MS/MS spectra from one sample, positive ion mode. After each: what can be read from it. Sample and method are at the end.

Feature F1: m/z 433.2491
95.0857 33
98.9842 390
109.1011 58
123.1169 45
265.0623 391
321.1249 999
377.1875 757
Likely formula C25H37O4P ([M+H]+, ion C25H38O4P+). Confidence 0.84. It comes off at 39.6 min.
Peak assignments: 98.9842 = H4O4P+; 109.1011 = C8H13+; 123.1169 = C9H15+; 265.0623 = C13H14O4P+; 321.1249 = C17H22O4P+; 377.1875 = C21H30O4P+

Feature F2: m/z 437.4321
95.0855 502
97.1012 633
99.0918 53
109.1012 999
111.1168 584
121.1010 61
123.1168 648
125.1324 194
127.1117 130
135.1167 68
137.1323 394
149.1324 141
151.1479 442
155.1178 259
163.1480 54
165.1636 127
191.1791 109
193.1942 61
Likely formula C29H56O2 ([M+H]+, ion C29H57O2+). Confidence 0.86. It comes off at 39.4 min.
Peak assignments: 95.0855 = C7H11+; 97.1012 = C7H13+; 109.1012 = C8H13+; 111.1168 = C8H15+; 121.1010 = C9H13+; 123.1168 = C9H15+; 125.1324 = C9H17+; 127.1117 = C8H15O+; 135.1167 = C10H15+; 137.1323 = C10H17+; 149.1324 = C11H17+; 151.1479 = C11H19+; 163.1480 = C12H19+; 165.1636 = C12H21+; 191.1791 = C14H23+; 193.1942 = C14H25+

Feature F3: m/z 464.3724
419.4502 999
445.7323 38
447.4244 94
Ion formula probably C28H50NO4+. Some main peaks are unassigned, so the spectrum may be mixed. It comes off at 39.9 min.

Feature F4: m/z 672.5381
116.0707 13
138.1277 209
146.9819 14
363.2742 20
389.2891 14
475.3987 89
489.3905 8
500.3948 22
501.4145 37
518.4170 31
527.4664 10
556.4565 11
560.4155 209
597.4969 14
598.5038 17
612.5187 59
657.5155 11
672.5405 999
Reads as inorganic or metal-containing ion. This scan alone may not settle the call. Confidence 0.78. It comes off at 39.5 min.

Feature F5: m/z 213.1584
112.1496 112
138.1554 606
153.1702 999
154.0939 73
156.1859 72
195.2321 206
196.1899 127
Ion formula C11H21N2O2+; adduct and structure open. This scan alone may not settle the call. Some main peaks are unassigned, so the spectrum may be mixed. It comes off at 39.2 min.

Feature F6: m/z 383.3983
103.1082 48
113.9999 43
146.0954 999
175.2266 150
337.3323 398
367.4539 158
Ion formula C24H51N2O+; adduct and structure open. This scan alone may not settle the call. It comes off at 39.4 min.

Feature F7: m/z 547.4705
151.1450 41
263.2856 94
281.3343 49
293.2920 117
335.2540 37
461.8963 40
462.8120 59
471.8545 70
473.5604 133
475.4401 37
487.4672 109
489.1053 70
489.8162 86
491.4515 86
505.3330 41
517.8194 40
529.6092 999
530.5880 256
Ion formula C35H63O4+; adduct and structure open. This scan alone may not settle the call. It comes off at 39.9 min.

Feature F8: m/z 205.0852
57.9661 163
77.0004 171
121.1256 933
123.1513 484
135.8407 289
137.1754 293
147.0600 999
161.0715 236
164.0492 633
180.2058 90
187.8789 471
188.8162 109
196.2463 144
Ion formula probably C12H13O3+. This scan alone may not settle the call. Some main peaks are unassigned, so the spectrum may be mixed. It comes off at 39.4 min.

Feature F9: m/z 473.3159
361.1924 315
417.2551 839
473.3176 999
Likely formula C29H45O3P ([M+H]+, ion C29H46O3P+). Confidence 0.70. It comes off at 39.5 min.
Peak assignments: 361.1924 = C21H30O3P+; 417.2551 = C25H38O3P+; 473.3176 = precursor
Chance of each structure for C29H45O3P [M+H]+: CC(C)(C)c1ccc(OP(C)(=O)Oc2ccc(C(C)(C)C)cc2C(C)(C)C)c(C(C)(C)C)c1 (30%); bis(2,4-ditert-butylphenyl) methyl phosphite, COP(Oc1ccc(C(C)(C)C)cc1C(C)(C)C)Oc1ccc(C(C)(C)C)cc1C(C)(C)C (11%); Cc1cc(C(C)(C)C)c(OP(O)Oc2ccc(C(C)(C)C)cc2C(C)(C)C)c(C(C)(C)C)c1 (4%); Cc1cc(C(C)(C)C)cc(C(C)(C)C)c1OP(O)Oc1ccc(C(C)(C)C)cc1C(C)(C)C (3%); none of these (52%)

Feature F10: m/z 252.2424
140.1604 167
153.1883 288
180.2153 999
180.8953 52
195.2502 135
Ion formula C15H30N3+; adduct and structure open. This scan alone may not settle the call. Some main peaks are unassigned, so the spectrum may be mixed. It comes off at 39.4 min.

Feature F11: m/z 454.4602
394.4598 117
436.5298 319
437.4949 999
Ion formula probably C29H60NO2+. This scan alone may not settle the call. Some main peaks are unassigned, so the spectrum may be mixed. It comes off at 39.4 min.

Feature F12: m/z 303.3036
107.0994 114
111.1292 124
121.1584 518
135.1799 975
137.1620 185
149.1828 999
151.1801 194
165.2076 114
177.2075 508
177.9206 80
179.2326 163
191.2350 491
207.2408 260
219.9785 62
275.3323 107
Ion formula C22H39+; adduct and structure open. This scan alone may not settle the call. Some main peaks are unassigned, so the spectrum may be mixed. It comes off at 39.5 min.

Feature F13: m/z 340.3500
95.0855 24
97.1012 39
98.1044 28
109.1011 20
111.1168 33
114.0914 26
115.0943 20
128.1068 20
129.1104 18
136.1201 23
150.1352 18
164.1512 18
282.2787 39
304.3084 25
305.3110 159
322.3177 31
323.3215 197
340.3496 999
Small ions: 111.1168 C8H15+, 109.1011 C8H13+, 97.1012 C7H13+, 95.0855 C7H11+. It comes off at 39.4 min.

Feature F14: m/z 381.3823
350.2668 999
Ion formula probably C24H49N2O+. This scan alone may not settle the call. Some main peaks are unassigned, so the spectrum may be mixed. It comes off at 39.2 min.

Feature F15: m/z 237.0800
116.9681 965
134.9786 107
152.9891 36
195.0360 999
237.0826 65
Probably not a sample metabolite as such: calcium adduct ion, CaC8H21O3S+. Confidence 0.93. It comes off at 39.6 min.

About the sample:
Species: Homo sapiens
Mass spectrometer: LTQ Orbitrap Velos
Material: primary human airway epithelial cells
Treatment: mock infection
Method: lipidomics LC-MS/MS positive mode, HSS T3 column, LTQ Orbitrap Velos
Time: 48 h
Title: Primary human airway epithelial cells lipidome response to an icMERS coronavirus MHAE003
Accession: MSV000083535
